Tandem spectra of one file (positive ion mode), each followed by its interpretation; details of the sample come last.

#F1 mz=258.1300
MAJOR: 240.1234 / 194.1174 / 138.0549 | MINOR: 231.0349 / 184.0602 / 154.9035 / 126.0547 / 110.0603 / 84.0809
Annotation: Tentative composition C16H18NO2+. The selected precursor is its M+2 isotope peak. Retention 151 s.

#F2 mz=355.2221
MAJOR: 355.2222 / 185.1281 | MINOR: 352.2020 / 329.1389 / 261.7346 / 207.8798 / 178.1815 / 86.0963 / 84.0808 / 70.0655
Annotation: Tentative composition C18H31N2O5+. Retention 152 s.
Peaks:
- 70.0655 C4H8N+
- 84.0808 C5H10N+
- 86.0963 C5H12N+
- 185.1281 C9H17N2O2+
- 355.2222 C18H31N2O5+ (precursor)
Ranked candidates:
- CCOC(=O)CCN(C(=O)C=C(C)C)C1CCN(C(=O)OCC)CC1 as [M+H]+, p=0.09
- Bengamide E', CCC(C)C=CC(O)C(O)C(O)C(OC)C(=O)NC1CCCCNC1=O as [M+H-H2O]+, p=0.04
- other, p=0.87

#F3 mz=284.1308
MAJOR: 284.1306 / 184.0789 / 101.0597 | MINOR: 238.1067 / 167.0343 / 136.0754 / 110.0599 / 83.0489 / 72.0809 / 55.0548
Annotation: Candidate ion formulas, none certain: C14H22NO3S+, score 0.79. If right, neutral C14H21NO3S, [M+H]+. Assuming C14H22NO3S+: assigned ions: 184.0789 C9H14NOS+, 136.0754 C8H10NO+, 110.0599 C6H8NO+, 101.0597 C5H9O2+, 83.0489 C5H7O+, 72.0809 C4H10N+, 55.0548 C4H7+. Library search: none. Retention 152 s.

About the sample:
Organism: Rattus norvegicus
Acquired on: Q Exactive
Preparation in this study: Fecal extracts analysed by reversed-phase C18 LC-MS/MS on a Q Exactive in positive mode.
Treatment: prebiotic diet
Material: feces
Project: ONR Primary - Rat - fecal
